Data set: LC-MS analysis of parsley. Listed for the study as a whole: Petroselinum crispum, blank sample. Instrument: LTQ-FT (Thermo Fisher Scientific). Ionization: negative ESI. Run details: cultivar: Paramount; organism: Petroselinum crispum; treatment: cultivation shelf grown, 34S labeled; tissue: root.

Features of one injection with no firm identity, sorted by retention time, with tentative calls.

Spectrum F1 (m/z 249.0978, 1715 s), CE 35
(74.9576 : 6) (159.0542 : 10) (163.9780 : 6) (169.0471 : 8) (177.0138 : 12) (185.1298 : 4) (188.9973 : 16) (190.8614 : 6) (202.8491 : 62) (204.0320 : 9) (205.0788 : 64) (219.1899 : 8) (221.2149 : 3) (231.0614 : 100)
Ion formula probably C10H17O7-. Much of the strong signal is not assigned to this ion.

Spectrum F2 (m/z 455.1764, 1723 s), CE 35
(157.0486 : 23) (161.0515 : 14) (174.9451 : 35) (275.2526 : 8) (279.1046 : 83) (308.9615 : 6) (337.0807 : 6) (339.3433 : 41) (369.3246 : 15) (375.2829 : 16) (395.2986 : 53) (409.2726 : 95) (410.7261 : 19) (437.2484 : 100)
Ion formula probably C18H31O13-. Another ion of the same compound would help confirm this. Much of the strong signal is not assigned to this ion.

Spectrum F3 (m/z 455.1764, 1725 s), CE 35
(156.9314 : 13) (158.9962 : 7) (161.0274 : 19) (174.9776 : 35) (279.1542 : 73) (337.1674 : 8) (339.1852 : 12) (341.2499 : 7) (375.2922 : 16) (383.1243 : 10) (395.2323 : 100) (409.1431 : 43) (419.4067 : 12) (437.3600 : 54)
Ion formula probably C18H31O13-. Another ion of the same compound would help confirm this. Much of the strong signal is not assigned to this ion.

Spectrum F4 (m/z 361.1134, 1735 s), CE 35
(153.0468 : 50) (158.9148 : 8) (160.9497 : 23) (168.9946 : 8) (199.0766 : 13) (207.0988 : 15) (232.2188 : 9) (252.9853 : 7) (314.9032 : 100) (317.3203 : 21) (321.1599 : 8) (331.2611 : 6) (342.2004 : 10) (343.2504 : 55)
Ion formula probably C15H21O10-. A better scan would help confirm this. Much of the strong signal is not assigned to this ion.

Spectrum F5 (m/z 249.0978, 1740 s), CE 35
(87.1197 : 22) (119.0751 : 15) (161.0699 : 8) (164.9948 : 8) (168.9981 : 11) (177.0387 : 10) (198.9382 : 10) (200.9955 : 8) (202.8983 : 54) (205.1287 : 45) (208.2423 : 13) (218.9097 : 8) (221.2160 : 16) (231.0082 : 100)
Ion formula probably C10H17O7-. Another ion of the same compound would help confirm this. Much of the strong signal is not assigned to this ion.

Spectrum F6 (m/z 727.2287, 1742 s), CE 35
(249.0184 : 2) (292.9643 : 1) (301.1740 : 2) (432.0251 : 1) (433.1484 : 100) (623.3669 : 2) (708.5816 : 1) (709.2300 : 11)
Candidate ion formulas, none certain: C23H44N4O20P-, score 0.44.

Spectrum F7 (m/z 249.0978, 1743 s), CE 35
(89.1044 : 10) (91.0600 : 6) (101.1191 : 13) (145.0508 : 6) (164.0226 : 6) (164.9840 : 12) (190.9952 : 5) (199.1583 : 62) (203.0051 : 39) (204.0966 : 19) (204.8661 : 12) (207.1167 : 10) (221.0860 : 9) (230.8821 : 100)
Ion formula probably C10H17O7-. Another ion of the same compound would help confirm this. Much of the strong signal is not assigned to this ion.

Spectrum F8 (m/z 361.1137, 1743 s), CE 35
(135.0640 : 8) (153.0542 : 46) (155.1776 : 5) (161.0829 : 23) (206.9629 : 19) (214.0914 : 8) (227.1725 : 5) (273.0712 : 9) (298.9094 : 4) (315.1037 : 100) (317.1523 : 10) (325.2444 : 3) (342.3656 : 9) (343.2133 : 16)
Ion formula probably C15H21O10-.

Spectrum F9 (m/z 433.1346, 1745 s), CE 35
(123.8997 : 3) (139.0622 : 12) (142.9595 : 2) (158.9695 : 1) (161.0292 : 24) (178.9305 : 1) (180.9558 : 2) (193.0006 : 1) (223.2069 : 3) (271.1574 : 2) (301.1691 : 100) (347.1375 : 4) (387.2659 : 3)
Ion formula probably C18H25O12-. A better scan would help confirm this. Much of the strong signal is not assigned to this ion.

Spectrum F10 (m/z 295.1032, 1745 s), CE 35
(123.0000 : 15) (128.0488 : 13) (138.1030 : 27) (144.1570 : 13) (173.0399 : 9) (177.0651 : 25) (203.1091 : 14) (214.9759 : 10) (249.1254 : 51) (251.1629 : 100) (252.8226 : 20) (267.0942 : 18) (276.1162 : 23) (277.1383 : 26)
Not annotated.

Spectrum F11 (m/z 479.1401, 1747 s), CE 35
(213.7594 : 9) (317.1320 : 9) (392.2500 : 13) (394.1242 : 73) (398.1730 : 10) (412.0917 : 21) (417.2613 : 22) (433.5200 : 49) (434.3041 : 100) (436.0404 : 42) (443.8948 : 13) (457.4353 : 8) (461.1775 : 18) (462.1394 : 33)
Ion formula probably C19H27O14-. Another ion of the same compound would help confirm this. Much of the strong signal is not assigned to this ion.

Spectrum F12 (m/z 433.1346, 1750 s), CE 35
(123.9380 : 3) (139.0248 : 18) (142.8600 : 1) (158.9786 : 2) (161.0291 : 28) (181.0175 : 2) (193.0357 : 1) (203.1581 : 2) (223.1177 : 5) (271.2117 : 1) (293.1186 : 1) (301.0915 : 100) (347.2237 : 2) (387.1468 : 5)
Ion formula probably C18H25O12-.

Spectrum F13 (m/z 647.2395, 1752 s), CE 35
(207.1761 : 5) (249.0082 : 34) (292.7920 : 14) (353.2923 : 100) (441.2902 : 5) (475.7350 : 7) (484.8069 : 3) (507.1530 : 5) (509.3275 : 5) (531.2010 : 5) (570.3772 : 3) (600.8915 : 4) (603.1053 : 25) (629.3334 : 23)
Candidate ion formulas, none certain: C30H39N4O10S-, score 0.09.

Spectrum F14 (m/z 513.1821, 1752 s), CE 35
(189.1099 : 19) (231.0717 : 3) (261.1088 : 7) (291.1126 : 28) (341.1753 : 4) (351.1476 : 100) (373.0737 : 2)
Candidate ion formulas, none certain: C28H28F3N2O2S-, score 0.52. If right, neutral C28H29F3N2O2S, [M-H]-.

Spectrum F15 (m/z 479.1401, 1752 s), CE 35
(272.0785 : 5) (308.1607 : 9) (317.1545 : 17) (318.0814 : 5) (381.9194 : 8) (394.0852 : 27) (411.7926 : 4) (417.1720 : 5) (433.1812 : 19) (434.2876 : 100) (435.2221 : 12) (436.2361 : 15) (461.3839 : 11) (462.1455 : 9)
Ion formula probably C19H27O14-. Another ion of the same compound would help confirm this. Much of the strong signal is not assigned to this ion.

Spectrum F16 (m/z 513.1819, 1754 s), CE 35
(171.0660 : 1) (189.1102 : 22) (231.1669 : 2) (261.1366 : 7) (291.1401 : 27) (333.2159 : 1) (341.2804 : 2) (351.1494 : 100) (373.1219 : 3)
Candidate ion formulas, none certain: C28H28F3N2O2S-, score 0.50.

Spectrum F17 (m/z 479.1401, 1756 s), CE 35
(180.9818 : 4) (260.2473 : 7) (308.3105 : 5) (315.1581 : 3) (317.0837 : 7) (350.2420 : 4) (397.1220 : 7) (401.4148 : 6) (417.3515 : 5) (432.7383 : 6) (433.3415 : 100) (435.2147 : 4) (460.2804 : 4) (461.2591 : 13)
Ion formula probably C19H27O14-. Another ion of the same compound would help confirm this. Much of the strong signal is not assigned to this ion.

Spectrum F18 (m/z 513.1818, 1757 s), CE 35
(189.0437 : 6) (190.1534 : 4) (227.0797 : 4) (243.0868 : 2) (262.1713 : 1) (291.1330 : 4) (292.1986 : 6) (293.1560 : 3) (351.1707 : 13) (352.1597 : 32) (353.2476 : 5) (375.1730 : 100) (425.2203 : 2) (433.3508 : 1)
Candidate ion formulas, none certain: C28H28F3N2O2S-, score 0.57. If right, neutral C28H29F3N2O2S, [M-H]-.

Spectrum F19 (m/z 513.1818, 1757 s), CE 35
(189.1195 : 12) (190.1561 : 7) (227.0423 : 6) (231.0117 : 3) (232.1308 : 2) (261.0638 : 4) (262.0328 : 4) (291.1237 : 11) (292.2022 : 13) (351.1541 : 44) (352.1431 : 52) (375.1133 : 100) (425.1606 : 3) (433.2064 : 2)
Candidate ion formulas, none certain: C25H29N4O6S-, score 0.08.

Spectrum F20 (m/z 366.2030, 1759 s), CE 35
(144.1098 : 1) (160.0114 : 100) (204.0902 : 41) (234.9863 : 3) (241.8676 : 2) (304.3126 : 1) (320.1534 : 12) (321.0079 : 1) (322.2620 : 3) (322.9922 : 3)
Ion formula probably C18H28N3O5-.

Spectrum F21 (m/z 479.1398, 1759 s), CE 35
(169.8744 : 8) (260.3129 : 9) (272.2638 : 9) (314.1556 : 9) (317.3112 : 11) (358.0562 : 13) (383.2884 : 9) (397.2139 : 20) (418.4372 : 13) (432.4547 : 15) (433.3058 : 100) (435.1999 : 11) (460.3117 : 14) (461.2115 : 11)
Ion formula probably C19H27O14-. Another ion of the same compound would help confirm this. Much of the strong signal is not assigned to this ion.

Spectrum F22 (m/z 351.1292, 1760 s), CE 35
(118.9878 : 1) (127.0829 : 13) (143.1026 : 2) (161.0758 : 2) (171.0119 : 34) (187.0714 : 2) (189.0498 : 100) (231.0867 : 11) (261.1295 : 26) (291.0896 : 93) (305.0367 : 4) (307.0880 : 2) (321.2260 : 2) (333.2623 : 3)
Ion formula probably C14H23O10-. A better scan would help confirm this. Much of the strong signal is not assigned to this ion.

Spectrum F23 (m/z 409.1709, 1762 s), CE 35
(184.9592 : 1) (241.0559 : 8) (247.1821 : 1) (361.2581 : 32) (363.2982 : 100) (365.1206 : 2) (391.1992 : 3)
Ion formula probably C17H29O11-. A better scan would help confirm this. Much of the strong signal is not assigned to this ion.

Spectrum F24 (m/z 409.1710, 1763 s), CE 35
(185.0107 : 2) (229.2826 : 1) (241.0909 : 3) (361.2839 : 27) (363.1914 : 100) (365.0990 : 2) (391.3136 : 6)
Ion formula probably C17H29O11-. A better scan would help confirm this. Much of the strong signal is not assigned to this ion.

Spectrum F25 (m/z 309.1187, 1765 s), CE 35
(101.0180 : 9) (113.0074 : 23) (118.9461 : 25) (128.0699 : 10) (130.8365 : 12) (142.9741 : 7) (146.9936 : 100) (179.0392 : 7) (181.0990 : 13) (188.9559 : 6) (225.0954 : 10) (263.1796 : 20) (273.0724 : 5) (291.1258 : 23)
Ion formula probably C12H21O9-. Another ion of the same compound would help confirm this. Much of the strong signal is not assigned to this ion.

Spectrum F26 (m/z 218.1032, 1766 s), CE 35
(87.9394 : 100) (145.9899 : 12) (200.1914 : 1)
Ion formula probably C9H16NO5-. Much of the strong signal is not assigned to this ion.

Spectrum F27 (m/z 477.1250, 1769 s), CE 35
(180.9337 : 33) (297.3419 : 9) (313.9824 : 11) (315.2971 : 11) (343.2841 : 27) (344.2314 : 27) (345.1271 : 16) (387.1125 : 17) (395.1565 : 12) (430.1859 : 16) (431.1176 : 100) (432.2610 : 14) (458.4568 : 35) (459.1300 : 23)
Ion formula probably C19H25O14-. Much of the strong signal is not assigned to this ion.

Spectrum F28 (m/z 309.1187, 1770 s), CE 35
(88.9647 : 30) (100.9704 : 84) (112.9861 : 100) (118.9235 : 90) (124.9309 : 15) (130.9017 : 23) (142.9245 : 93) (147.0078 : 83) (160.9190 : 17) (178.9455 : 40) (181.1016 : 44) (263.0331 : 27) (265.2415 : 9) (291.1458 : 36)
Ion formula probably C12H21O9-. Another ion of the same compound would help confirm this. Much of the strong signal is not assigned to this ion.

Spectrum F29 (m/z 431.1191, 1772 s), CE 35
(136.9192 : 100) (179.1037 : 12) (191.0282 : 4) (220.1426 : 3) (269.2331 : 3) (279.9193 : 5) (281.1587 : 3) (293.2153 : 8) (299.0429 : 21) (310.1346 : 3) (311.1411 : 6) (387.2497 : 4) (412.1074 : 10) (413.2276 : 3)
Ion formula probably C18H23O12-. Another ion of the same compound would help confirm this. Much of the strong signal is not assigned to this ion.
